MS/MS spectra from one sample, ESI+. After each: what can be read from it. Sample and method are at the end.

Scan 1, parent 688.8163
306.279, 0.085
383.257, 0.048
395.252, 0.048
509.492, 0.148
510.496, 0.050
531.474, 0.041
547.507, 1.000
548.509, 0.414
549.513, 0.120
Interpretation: Likely inorganic or metal-containing ion. Confidence 0.80. Observed at 1028 s.

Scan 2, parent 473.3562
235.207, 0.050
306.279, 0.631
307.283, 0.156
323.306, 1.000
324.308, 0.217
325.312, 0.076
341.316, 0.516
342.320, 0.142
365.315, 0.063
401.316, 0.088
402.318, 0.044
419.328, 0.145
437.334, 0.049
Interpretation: Precursor loses 3 H2O to 419.328, C5H8O4 to 341.316. Formula: undetermined. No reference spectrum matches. Observed at 462 s.

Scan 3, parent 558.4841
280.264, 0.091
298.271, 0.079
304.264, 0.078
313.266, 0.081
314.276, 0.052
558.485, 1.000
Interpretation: Tentative composition C34H65NNaO3+. This ion alone may not settle the call. Observed at 1174 s.

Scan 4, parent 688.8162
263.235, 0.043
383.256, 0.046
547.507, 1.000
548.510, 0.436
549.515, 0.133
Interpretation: Likely inorganic or metal-containing ion. Confidence 0.80. Observed at 939 s.

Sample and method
Species: Sorangium cellulosum
Acquired on: maXis 4G
Study design: Method development for SPL-MS2, a data acquisition approach for LC-MS2 of myxobacterial extracts, compared with standard auto-MS2. Two Sorangium cellulosum strains were grown in several media, and extracts pooled from three biological replicates were measured in technical triplicate, together with medium blanks.
Strain: So ceGT47
Medium: P medium
Extract: culture extract
Method: auto-MS2
Study: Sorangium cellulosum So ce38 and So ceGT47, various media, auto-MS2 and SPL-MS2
Tags: myxobacteria, Sorangium cellulosum, SPL-MS2
Accession: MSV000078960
